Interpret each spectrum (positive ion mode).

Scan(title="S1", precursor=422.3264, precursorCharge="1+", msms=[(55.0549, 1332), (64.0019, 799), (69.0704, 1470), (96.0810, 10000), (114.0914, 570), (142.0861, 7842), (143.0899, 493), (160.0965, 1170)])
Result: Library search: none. No formula scored well. Fragments with one fitting formula: 142.0861 C7H12NO2+, 96.0810 C6H10N+, 69.0704 C5H9+. Elutes at 6.3 min.

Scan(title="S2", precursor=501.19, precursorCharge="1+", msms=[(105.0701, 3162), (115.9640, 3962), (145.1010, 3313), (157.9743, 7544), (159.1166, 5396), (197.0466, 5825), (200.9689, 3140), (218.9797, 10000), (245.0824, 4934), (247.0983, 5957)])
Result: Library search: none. No formula scored well. Fragments with one fitting formula: 159.1166 C12H15+, 145.1010 C11H13+, 105.0701 C8H9+. Elutes at 6.3 min.

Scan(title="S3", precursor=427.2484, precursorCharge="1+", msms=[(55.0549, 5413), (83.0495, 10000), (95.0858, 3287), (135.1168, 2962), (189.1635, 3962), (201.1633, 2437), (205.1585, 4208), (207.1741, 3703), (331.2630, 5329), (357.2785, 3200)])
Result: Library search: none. No formula scored well. Fragments with one fitting formula: 95.0858 C7H11+, 83.0495 C5H7O+. Elutes at 6.3 min.

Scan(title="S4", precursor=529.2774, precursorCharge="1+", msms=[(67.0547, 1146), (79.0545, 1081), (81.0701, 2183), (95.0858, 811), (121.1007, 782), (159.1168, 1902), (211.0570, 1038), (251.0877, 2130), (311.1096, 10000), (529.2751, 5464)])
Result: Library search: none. No formula scored well. Fragments with one fitting formula: 159.1168 C12H15+, 81.0701 C6H9+, 67.0547 C5H7+. Elutes at 6.4 min.

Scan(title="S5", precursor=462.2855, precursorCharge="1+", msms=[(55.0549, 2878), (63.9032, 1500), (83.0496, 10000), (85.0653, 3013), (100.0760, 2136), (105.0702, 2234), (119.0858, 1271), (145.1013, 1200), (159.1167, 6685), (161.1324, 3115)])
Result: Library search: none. No formula scored well. Fragments with one fitting formula: 161.1324 C12H17+, 159.1167 C12H15+, 83.0496 C5H7O+. Elutes at 6.6 min.

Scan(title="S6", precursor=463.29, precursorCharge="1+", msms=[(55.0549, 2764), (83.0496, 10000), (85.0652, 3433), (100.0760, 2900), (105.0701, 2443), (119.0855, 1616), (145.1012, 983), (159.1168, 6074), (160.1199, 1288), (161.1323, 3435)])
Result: Ion formula probably C26H40NO6+. What was isolated is the M+1 isotope of that ion. Elutes at 6.6 min.

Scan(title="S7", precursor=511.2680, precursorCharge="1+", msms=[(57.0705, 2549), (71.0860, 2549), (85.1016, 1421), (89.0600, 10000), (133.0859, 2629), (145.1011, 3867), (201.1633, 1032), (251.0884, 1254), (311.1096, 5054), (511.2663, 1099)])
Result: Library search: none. No formula scored well. Fragments with one fitting formula: 145.1011 C11H13+, 89.0600 C4H9O2+, 71.0860 C5H11+. Commonly read as 89.0600 (polyethylene glycol unit), though other structures fit. Elutes at 6.8 min.

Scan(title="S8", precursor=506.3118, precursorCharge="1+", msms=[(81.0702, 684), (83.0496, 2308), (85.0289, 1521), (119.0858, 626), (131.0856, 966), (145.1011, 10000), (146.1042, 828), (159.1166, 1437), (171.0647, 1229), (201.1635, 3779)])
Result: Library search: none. No formula scored well. Fragments with one fitting formula: 145.1011 C11H13+, 85.0289 C4H5O2+, 83.0496 C5H7O+. Elutes at 6.8 min.

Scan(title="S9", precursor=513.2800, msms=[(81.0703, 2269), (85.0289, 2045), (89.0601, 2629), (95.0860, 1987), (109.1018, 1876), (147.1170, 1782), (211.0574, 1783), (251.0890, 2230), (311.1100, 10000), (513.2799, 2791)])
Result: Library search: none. No formula scored well. Fragments with one fitting formula: 89.0601 C4H9O2+, 85.0289 C4H5O2+, 81.0703 C6H9+. Commonly read as 89.0601 (polyethylene glycol unit), though other structures fit. Elutes at 7.1 min.

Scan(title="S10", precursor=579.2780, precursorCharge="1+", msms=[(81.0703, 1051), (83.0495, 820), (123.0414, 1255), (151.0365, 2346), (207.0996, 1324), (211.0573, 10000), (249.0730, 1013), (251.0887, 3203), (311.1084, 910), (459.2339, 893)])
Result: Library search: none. No formula scored well. Fragments with one fitting formula: 83.0495 C5H7O+, 81.0703 C6H9+. Elutes at 7.2 min.

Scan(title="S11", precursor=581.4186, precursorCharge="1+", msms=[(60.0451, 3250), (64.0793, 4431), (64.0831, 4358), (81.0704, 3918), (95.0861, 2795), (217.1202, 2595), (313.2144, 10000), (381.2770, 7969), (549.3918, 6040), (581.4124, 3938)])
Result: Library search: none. No formula scored well. Fragments with one fitting formula: 95.0861 C7H11+, 81.0704 C6H9+. Elutes at 7.5 min.

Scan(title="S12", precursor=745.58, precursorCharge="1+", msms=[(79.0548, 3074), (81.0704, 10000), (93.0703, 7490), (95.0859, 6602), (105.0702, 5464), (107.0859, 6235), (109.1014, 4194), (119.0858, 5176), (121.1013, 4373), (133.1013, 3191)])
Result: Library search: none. No formula scored well. Fragments with one fitting formula: 107.0859 C8H11+, 95.0859 C7H11+, 93.0703 C7H9+. Elutes at 8.0 min.

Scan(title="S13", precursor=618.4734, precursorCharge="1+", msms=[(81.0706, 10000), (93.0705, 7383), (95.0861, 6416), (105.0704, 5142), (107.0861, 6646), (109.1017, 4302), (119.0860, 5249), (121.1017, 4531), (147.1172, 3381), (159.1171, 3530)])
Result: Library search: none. No formula scored well. Fragments with one fitting formula: 119.0860 C9H11+, 109.1017 C8H13+, 105.0704 C8H9+. Elutes at 8.0 min.

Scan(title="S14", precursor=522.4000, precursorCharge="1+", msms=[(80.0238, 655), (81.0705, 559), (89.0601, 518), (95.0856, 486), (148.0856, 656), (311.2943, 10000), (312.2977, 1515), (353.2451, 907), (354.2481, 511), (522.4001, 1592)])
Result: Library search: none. No formula scored well. Fragments with one fitting formula: 89.0601 C4H9O2+. Elutes at 8.4 min.

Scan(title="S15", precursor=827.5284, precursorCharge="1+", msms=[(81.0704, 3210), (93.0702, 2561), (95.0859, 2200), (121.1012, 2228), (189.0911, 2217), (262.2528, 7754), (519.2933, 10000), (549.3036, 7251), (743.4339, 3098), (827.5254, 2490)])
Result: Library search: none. No formula scored well. Fragments with one fitting formula: 95.0859 C7H11+, 93.0702 C7H9+, 81.0704 C6H9+. Elutes at 8.4 min.

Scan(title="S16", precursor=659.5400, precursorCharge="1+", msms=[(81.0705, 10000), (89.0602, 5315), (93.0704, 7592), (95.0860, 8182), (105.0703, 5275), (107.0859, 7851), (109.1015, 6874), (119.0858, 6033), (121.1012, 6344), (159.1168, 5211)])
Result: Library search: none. No formula scored well. Fragments with one fitting formula: 107.0859 C8H11+, 95.0860 C7H11+, 93.0704 C7H9+. Elutes at 8.6 min.

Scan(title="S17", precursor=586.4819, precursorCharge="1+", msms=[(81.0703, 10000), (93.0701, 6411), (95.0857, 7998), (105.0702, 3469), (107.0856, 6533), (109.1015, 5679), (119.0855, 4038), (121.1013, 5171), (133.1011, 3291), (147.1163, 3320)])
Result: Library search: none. No formula scored well. Fragments with one fitting formula: 107.0856 C8H11+, 95.0857 C7H11+, 81.0703 C6H9+. Elutes at 8.8 min.

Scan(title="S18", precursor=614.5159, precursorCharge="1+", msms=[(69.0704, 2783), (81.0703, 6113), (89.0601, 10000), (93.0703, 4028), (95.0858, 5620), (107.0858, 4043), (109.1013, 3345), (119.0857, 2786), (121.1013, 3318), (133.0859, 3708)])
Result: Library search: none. No formula scored well. Fragments with one fitting formula: 95.0858 C7H11+, 89.0601 C4H9O2+, 81.0703 C6H9+. Commonly read as 89.0601 (polyethylene glycol unit), though other structures fit. Elutes at 8.8 min.

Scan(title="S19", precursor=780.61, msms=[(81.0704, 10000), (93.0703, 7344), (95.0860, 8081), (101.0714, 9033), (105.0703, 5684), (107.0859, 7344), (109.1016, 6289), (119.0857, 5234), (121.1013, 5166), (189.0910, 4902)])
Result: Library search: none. No formula scored well. Fragments with one fitting formula: 101.0714 C4H9N2O+, 95.0860 C7H11+, 93.0703 C7H9+. Elutes at 8.9 min.

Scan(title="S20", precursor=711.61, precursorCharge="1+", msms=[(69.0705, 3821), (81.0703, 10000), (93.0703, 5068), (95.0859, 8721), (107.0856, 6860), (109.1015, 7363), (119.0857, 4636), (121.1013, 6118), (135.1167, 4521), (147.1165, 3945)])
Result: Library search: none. No formula scored well. Fragments with one fitting formula: 109.1015 C8H13+, 95.0859 C7H11+, 81.0703 C6H9+. Elutes at 9.2 min.

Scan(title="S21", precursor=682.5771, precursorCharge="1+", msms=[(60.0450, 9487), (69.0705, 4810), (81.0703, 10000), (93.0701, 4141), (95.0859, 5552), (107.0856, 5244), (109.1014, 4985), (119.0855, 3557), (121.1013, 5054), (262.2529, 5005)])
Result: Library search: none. No formula scored well. Fragments with one fitting formula: 107.0856 C8H11+, 95.0859 C7H11+, 81.0703 C6H9+. Elutes at 9.4 min.

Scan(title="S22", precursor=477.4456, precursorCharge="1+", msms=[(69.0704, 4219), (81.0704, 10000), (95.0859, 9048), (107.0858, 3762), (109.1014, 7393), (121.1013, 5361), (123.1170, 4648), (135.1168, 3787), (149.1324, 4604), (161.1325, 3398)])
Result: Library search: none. No formula scored well. Fragments with one fitting formula: 109.1014 C8H13+, 95.0859 C7H11+, 81.0704 C6H9+. Elutes at 9.6 min.

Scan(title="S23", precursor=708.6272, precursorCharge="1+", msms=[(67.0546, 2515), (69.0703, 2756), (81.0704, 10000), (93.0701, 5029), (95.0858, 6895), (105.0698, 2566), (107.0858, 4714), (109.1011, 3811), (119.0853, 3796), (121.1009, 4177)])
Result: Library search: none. No formula scored well. Fragments with one fitting formula: 95.0858 C7H11+, 93.0701 C7H9+, 81.0704 C6H9+. Elutes at 9.6 min.

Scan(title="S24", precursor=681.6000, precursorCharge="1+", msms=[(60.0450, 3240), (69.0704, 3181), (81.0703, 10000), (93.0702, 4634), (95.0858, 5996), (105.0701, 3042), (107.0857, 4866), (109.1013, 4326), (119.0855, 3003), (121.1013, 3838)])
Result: Ion formula probably C45H78NO3+. What was isolated is the M+1 isotope of that ion. Elutes at 9.7 min.

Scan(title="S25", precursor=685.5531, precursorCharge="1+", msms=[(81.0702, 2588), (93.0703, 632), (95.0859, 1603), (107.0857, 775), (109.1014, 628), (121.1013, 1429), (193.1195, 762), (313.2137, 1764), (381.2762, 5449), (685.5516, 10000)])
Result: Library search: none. No formula scored well. Fragments with one fitting formula: 107.0857 C8H11+, 95.0859 C7H11+, 81.0702 C6H9+. Elutes at 9.7 min.

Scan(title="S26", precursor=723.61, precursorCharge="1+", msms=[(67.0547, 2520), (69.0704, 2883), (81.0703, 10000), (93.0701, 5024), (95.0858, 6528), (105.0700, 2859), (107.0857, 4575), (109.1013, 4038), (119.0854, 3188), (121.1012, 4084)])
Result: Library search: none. No formula scored well. Fragments with one fitting formula: 95.0858 C7H11+, 93.0701 C7H9+, 81.0703 C6H9+. Elutes at 10.2 min.

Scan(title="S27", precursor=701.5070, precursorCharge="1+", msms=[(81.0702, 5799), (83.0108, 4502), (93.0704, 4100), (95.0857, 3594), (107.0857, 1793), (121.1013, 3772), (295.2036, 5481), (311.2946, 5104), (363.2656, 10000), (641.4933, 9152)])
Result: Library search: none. No formula scored well. Fragments with one fitting formula: 95.0857 C7H11+, 93.0704 C7H9+, 81.0702 C6H9+. Elutes at 10.3 min.

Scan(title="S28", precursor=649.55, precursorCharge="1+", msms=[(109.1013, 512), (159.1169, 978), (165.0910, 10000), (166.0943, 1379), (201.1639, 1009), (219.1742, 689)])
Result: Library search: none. No formula scored well. Fragments with one fitting formula: 159.1169 C12H15+, 109.1013 C8H13+. Elutes at 10.4 min.

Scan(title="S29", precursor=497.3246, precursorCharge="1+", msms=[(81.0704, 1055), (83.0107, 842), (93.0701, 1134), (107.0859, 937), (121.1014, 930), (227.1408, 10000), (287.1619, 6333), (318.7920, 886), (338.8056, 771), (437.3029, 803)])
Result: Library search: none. No formula scored well. Fragments with one fitting formula: 107.0859 C8H11+, 93.0701 C7H9+, 81.0704 C6H9+. Elutes at 10.4 min.

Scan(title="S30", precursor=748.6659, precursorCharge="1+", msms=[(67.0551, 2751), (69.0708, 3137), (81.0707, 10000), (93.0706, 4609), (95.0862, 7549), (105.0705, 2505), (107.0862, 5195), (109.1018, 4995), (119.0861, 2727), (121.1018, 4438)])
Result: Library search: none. No formula scored well. Fragments with one fitting formula: 119.0861 C9H11+. Elutes at 10.6 min.

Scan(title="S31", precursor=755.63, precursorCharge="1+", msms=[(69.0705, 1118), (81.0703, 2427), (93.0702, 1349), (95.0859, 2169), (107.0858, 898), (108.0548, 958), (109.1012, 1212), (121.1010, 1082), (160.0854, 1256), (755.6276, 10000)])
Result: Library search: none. No formula scored well. Fragments with one fitting formula: 95.0859 C7H11+, 93.0702 C7H9+, 81.0703 C6H9+. Elutes at 10.6 min.

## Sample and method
Sample origin: Euphorbiaceae
Acquired on: Q-Exactive Plus
Preparation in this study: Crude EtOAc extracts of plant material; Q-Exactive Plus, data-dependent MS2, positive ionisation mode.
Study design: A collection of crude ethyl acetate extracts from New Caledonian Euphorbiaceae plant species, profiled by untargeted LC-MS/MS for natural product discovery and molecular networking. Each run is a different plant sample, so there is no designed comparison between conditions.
Material: plant crude extract
Extract: ethyl acetate
Method: Q-Exactive Plus, ddMS2, positive mode
Setting: New Caledonia
Dataset: New Caledonian Euphorbiaceae part1
MassIVE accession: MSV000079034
